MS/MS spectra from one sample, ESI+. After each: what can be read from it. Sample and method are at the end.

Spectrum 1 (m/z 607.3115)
strong (>30%): 180.1022 [C10H14NO2+] 303.1705 [C17H23N2O3+]
medium (5-30%): 124.0760 [C7H10NO+] 181.1054 304.1737
weak (<5%): 317.1496 [C17H21N2O4+] 164.0706 182.0818 315.1342 301.1551
Call: Best ion formula, uncertain: C33H43N4O7+. Estimated probability 0.89. Retention time: 216 s.

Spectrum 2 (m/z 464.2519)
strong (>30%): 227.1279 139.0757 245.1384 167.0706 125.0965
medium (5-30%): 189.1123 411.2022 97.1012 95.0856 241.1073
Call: Small ions: 167.0706 C9H11O3+, 139.0757 C8H11O2+, 125.0965 C8H13O+, 97.1012 C7H13+, 95.0856 C7H11+. No formula scored well. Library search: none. Retention time: 217 s.

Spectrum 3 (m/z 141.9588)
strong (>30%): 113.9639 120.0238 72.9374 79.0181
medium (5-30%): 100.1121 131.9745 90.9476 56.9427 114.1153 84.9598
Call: Probably not a sample metabolite as such: iron adduct ion, FeC3H4NO2+. Estimated probability 0.97. Retention time: 216 s.

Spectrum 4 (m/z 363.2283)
strong (>30%): 180.1022 [C10H14NO2+]
medium (5-30%): 220.1333 [C13H18NO2+] 181.1055 238.1439 [C13H20NO3+] 345.2177 [C20H29N2O3+ (H2O lost)] 206.1178 [C12H16NO2+] 126.0916 [C7H12NO+] 178.1229 [C11H16NO+]
weak (<5%): 303.2065 [C18H27N2O2+ (C2H4O2 lost)] 83.0856
Call: Ion C20H31N2O4+, likely [M+H]+ of C20H30N2O4; structure open. This scan alone may not settle the call. Estimated probability 0.71. Retention time: 218 s.

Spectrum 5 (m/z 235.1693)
strong (>30%): 194.0969
medium (5-30%): 107.0857 [C8H11+] 147.1171 [C11H15+ (C4H8O2 lost)] 192.0809 93.0699 [C7H9+] 189.1641 [C14H21+ (CH2O2 lost)] 109.1014 [C8H13+] 135.1171 [C10H15+] 105.0699 [C8H9+] 235.1694 [precursor]
Call: Ion C15H23O2+, likely [M+H]+ of C15H22O2; structure open. Estimated probability 0.77. Retention time: 215 s.

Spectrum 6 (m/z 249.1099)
strong (>30%): 249.1098 [precursor]
weak (<5%): 99.0441 [C5H7O2+] 145.1013 [C11H13+] 232.1334 192.1023 121.0650 [C8H9O+] 231.1405 123.0807 [C8H11O+] 146.0967 147.1166 [C11H15+]
Call: Best ion formula, uncertain: C12H18NaO4+. Estimated probability 0.57. Retention time: 213 s.

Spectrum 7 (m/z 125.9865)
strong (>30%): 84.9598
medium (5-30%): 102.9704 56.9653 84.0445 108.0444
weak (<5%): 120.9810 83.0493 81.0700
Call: Probably not a sample metabolite as such: calcium adduct ion, CaC3H4NO2+. Estimated probability 0.65. Retention time: 216 s.

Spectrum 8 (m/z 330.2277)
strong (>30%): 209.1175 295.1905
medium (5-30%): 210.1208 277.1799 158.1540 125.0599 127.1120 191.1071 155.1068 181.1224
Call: Ion C17H32NO5+, likely [M+NH4]+ of C17H28O5; structure open. Some main peaks are unassigned, so the spectrum may be mixed. Retention time: 218 s.
